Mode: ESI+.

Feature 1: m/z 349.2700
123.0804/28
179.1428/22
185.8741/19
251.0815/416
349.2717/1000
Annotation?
Best ion formula, uncertain: C20H38NaO3+. Another ion of the same compound would help confirm this. Elutes at 505 s.

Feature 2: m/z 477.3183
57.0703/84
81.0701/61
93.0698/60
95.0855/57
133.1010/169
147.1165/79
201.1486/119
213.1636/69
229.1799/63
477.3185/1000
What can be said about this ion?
Fragments with one fitting formula: 147.1165 C11H15+, 133.1010 C10H13+, 95.0855 C7H11+, 93.0698 C7H9+, 81.0701 C6H9+, 57.0703 C4H9+. Candidate ion formulas, none certain: C26H46NaO6+ (87% of fragment height). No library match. Elutes at 512 s.

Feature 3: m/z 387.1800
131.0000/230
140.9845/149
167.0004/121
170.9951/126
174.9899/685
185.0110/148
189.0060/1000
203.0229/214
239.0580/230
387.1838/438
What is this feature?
Likely metal adduct ion. This scan alone may not settle the call. Estimated probability 0.81. Elutes at 512 s.

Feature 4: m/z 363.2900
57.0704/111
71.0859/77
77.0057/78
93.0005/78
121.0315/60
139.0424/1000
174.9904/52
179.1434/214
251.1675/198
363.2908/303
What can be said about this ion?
Fragments with one fitting formula: 71.0859 C5H11+, 57.0704 C4H9+. No formula scored well. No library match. Elutes at 515 s.

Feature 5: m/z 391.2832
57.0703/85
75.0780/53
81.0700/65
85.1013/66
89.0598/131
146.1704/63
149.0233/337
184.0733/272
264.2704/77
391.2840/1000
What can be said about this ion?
Fragments with one fitting formula: 89.0598 C4H9O2+, 85.1013 C6H13+, 81.0700 C6H9+, 57.0703 C4H9+. Candidate ion formulas, none certain: C24H39O4+ (75% of fragment height). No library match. Elutes at 516 s.

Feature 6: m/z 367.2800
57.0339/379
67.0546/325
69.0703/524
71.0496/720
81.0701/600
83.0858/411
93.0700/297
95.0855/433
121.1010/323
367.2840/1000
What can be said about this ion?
Fragments with one fitting formula: 121.1010 C9H13+, 95.0855 C7H11+, 93.0700 C7H9+, 83.0858 C6H11+, 81.0701 C6H9+, 71.0496 C4H7O+, 69.0703 C5H9+, 67.0546 C5H7+, 57.0339 C3H5O+. Candidate ion formulas, none certain: C17H39N2O6+ (91% of fragment height). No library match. Elutes at 519 s.

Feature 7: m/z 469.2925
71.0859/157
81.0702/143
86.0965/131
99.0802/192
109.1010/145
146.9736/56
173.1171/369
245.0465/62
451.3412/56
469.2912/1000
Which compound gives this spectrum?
Fragments with one fitting formula: 109.1010 C8H13+, 86.0965 C5H12N+, 81.0702 C6H9+, 71.0859 C5H11+. No formula scored well. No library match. Elutes at 520 s.

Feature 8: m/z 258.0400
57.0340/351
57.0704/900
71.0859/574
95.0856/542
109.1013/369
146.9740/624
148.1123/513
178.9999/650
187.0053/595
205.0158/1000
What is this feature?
Fragments with one fitting formula: 57.0704 C4H9+, 57.0340 C3H5O+. No formula scored well. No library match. Elutes at 526 s.

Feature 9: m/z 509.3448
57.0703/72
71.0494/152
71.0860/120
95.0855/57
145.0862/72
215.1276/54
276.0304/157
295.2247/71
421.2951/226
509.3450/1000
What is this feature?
Fragments with one fitting formula: 145.0862 C7H13O3+, 95.0855 C7H11+, 71.0860 C5H11+, 71.0494 C4H7O+, 57.0703 C4H9+. No formula scored well. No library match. Elutes at 527 s.

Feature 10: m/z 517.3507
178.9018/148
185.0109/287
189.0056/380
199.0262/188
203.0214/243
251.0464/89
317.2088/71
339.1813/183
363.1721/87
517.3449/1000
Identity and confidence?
No formula scored well. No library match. Elutes at 527 s.

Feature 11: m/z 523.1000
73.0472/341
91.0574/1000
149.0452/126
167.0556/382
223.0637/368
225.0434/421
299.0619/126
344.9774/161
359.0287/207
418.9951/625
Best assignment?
Likely siloxane background ion. Estimated probability 0.95. Elutes at 528 s.

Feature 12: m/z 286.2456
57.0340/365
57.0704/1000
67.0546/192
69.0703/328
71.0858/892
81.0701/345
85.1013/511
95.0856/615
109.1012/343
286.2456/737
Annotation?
Fragments with one fitting formula: 85.1013 C6H13+, 81.0701 C6H9+, 71.0858 C5H11+, 69.0703 C5H9+, 67.0546 C5H7+, 57.0704 C4H9+, 57.0340 C3H5O+. No formula scored well. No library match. Elutes at 529 s.

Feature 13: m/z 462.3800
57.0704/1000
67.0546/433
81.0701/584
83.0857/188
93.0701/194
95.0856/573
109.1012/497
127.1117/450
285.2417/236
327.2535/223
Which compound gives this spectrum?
Fragments with one fitting formula: 127.1117 C8H15O+, 109.1012 C8H13+, 95.0856 C7H11+, 93.0701 C7H9+, 83.0857 C6H11+, 81.0701 C6H9+, 67.0546 C5H7+, 57.0704 C4H9+. Candidate ion formulas, none certain: C25H52NO6+ (88% of fragment height). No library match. Elutes at 530 s.

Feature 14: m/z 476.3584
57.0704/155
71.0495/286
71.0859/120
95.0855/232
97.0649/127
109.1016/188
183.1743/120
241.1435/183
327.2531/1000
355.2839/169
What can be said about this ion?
Best ion formula, uncertain: C25H50NO7+. Elutes at 531 s.
Peaks: 57.0704 C4H9+; 71.0495 C4H7O+; 71.0859 C5H11+; 95.0855 C7H11+; 97.0649 C6H9O+; 109.1016 C8H13+; 183.1743 C12H23O+; 241.1435 C13H21O4+; 327.2531 C19H35O4+; 355.2839 C21H39O4+

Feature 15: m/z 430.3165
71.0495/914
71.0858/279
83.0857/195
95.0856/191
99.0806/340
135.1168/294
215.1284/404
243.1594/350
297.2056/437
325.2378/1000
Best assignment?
Best ion formula, uncertain: C23H44NO6+. Elutes at 532 s.
Peaks: 71.0495 C4H7O+; 71.0858 C5H11+; 83.0857 C6H11+; 95.0856 C7H11+; 99.0806 C6H11O+; 135.1168 C10H15+; 215.1284 C11H19O4+; 243.1594 C13H23O4+; 297.2056 C17H29O4+; 325.2378 C19H33O4+

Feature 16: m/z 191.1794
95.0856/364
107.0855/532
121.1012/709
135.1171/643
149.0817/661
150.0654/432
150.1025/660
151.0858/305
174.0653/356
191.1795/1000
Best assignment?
Ion formula C14H23+; adduct and structure open. Elutes at 533 s.

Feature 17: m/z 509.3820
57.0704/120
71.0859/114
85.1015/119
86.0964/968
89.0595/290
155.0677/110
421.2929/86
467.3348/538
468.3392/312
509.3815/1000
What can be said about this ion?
Precursor loses C3H6 to 467.3348. Fragments with one fitting formula: 89.0595 C4H9O2+, 86.0964 C5H12N+, 85.1015 C6H13+, 71.0859 C5H11+, 57.0704 C4H9+. No formula scored well. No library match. Elutes at 534 s.

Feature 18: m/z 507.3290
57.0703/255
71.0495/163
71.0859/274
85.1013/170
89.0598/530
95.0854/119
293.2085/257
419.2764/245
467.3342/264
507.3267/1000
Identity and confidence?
Fragments with one fitting formula: 95.0854 C7H11+, 89.0598 C4H9O2+, 85.1013 C6H13+, 71.0859 C5H11+, 71.0495 C4H7O+, 57.0703 C4H9+. Candidate ion formulas, none certain: C27H48NaO7+ (92% of fragment height). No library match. Elutes at 534 s.

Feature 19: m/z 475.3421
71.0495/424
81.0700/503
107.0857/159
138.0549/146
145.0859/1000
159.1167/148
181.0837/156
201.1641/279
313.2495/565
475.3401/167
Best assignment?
Best ion formula, uncertain: C29H47O5+. Estimated probability 0.80. Elutes at 539 s.
Peaks: 71.0495 C4H7O+; 81.0700 C6H9+; 107.0857 C8H11+; 145.0859 C7H13O3+; 159.1167 C12H15+; 201.1641 C15H21+; 475.3401 C29H47O5+ precursor

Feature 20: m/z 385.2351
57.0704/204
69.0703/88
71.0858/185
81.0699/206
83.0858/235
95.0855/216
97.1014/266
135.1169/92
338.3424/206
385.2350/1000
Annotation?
Best ion formula, uncertain: C22H34NaO4+. Estimated probability 0.53. Elutes at 540 s.
Peaks: 57.0704 C4H9+; 69.0703 C5H9+; 71.0858 C5H11+; 81.0699 C6H9+; 83.0858 C6H11+; 95.0855 C7H11+; 97.1014 C7H13+; 135.1169 C10H15+; 385.2350 C22H34NaO4+ precursor

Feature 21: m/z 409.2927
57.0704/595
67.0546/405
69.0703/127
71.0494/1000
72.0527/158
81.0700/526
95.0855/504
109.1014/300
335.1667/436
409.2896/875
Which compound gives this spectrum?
Fragments with one fitting formula: 109.1014 C8H13+, 95.0855 C7H11+, 81.0700 C6H9+, 71.0494 C4H7O+, 69.0703 C5H9+, 67.0546 C5H7+, 57.0704 C4H9+. No formula scored well. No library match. Elutes at 540 s.

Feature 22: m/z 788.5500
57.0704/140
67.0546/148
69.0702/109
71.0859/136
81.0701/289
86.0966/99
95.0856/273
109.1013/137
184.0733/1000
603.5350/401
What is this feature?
Fragments with one fitting formula: 109.1013 C8H13+, 95.0856 C7H11+, 86.0966 C5H12N+, 81.0701 C6H9+, 71.0859 C5H11+, 69.0702 C5H9+, 67.0546 C5H7+, 57.0704 C4H9+. No formula scored well. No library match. Elutes at 541 s.

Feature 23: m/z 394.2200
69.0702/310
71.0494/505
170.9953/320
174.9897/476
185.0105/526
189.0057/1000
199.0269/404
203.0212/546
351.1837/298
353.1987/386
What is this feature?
Fragments with one fitting formula: 71.0494 C4H7O+, 69.0702 C5H9+. No formula scored well. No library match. Elutes at 543 s.

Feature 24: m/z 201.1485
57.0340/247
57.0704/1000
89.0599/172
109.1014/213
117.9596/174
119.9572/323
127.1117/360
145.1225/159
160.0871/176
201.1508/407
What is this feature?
Tentatively the lipid MG 8:0 (C11H22O4, [M+H-H2O]+). Estimated probability 0.57. Elutes at 546 s.
Peaks: 57.0340 C3H5O+; 57.0704 C4H9+; 109.1014 C8H13+; 127.1117 C8H15O+; 145.1225 C8H17O2+; 201.1508 C11H21O3+ precursor

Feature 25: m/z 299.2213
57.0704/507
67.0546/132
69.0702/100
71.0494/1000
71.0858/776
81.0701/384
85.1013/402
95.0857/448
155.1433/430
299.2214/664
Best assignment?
Best ion formula, uncertain: C17H31O4+. Estimated probability 0.57. Elutes at 546 s.
Peaks: 57.0704 C4H9+; 67.0546 C5H7+; 69.0702 C5H9+; 71.0494 C4H7O+; 71.0858 C5H11+; 81.0701 C6H9+; 85.1013 C6H13+; 95.0857 C7H11+; 155.1433 C10H19O+; 299.2214 C17H31O4+ precursor

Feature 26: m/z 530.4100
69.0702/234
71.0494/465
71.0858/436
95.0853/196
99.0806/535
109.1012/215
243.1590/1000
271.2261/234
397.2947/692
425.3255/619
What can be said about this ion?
Fragments with one fitting formula: 109.1012 C8H13+, 99.0806 C6H11O+, 95.0853 C7H11+, 71.0858 C5H11+, 71.0494 C4H7O+, 69.0702 C5H9+. No formula scored well. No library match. Elutes at 551 s.

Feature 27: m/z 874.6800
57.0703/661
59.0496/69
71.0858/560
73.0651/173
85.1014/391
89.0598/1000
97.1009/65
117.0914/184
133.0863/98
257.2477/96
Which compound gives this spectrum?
Fragments with one fitting formula: 133.0863 C6H13O3+, 117.0914 C6H13O2+, 97.1009 C7H13+, 89.0598 C4H9O2+, 85.1014 C6H13+, 73.0651 C4H9O+, 71.0858 C5H11+, 59.0496 C3H7O+, 57.0703 C4H9+. No formula scored well. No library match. Elutes at 553 s.

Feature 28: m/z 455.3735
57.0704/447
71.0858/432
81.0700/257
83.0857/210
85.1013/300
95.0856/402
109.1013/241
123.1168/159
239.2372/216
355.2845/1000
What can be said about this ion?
Candidate ion formulas, none certain: C27H51O5+ (94% of fragment height). Top candidate: [M+H]+ of C27H50O5. Under C27H51O5+: main product ions: 355.2845 C21H39O4+, 239.2372 C16H31O+, 123.1168 C9H15+, 109.1013 C8H13+, 95.0856 C7H11+, 85.1013 C6H13+, 83.0857 C6H11+, 81.0700 C6H9+, 71.0858 C5H11+, 57.0704 C4H9+. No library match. Elutes at 554 s.

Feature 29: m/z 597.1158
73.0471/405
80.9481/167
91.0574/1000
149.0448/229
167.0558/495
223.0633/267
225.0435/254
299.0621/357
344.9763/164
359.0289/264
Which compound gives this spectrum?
Likely siloxane background ion. Estimated probability 0.95. Elutes at 554 s.

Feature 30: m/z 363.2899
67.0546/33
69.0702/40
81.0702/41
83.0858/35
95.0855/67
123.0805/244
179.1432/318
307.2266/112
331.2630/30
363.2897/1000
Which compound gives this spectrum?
Tentatively methyl 11-(3,4-dimethyl-5-pentylfuran-2-yl)undec-10-enoate, CCCCCc1oc(C=CCCCCCCCCC(=O)OC)c(C)c1C or a related isomer (C23H38O3, [M+H]+). Class: Fatty Acyls. Estimated probability 0.55. Elutes at 556 s.
Peaks: 67.0546 C5H7+; 69.0702 C5H9+; 81.0702 C6H9+; 83.0858 C6H11+; 95.0855 C7H11+; 123.0805 C8H11O+; 179.1432 C12H19O+; 307.2266 C19H31O3+; 331.2630 C22H35O2+; 363.2897 C23H39O3+ precursor
Ranked candidates for C23H38O3 [M+H]+: 55% methyl 11-(3,4-dimethyl-5-pentylfuran-2-yl)undec-10-enoate, CCCCCc1oc(C=CCCCCCCCCC(=O)OC)c(C)c1C; 45% other

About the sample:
Source given for the study: food fermentation metagenome
Instrument: Q Exactive
Preparation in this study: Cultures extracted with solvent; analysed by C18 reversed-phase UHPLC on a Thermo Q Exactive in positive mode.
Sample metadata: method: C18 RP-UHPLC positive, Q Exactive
Project: cheese cultures - Jan 2018
Accession: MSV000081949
